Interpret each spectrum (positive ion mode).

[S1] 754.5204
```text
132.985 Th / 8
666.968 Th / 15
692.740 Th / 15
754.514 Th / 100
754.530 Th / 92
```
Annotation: Ion formula probably C42H75NO8P+. What was isolated is the M+2 isotope of that ion. RT 6.9 min.

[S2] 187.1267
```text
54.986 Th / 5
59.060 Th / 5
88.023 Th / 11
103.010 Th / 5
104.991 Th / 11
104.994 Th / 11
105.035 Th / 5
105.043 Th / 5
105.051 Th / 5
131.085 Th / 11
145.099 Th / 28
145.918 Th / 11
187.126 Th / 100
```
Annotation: Ion formula probably C9H19N2S+. The call may need more than this one scan. RT 3.3 min.

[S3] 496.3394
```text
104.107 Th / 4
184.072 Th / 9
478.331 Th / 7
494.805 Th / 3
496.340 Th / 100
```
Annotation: Ion formula probably C24H51NO7P+. RT 2.9 min.

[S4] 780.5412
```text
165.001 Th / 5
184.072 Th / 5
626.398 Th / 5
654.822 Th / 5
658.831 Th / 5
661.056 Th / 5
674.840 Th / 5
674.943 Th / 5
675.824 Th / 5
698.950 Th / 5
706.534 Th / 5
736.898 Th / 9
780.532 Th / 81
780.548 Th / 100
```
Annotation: Ion formula probably C44H77NO8P+. What was isolated is the M+2 isotope of that ion. RT 7.0 min.

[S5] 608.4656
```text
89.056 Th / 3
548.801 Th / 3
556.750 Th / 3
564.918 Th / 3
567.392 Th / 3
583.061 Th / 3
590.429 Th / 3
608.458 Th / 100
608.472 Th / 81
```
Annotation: Ion formula probably C32H67NO7P+. This scan alone may not settle the call. RT 7.2 min.

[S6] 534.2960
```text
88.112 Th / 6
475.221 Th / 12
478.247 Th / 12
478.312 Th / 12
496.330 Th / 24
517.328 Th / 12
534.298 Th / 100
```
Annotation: Ion formula probably C24H50KNO7P+. Another ion of the same compound would help confirm this. RT 2.7 min.

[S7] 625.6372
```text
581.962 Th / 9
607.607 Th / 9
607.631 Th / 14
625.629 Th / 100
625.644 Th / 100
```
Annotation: Likely inorganic or metal-containing ion. RT 14.7 min.

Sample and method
Organism or sample type: Homo sapiens
Preparation in this study: Plasma lipid extraction; UPLC (ACQUITY H-Class) coupled to TripleTOF 5600 mass spectrometer.
Material: plasma
Clinical group: cervical cancer
Title: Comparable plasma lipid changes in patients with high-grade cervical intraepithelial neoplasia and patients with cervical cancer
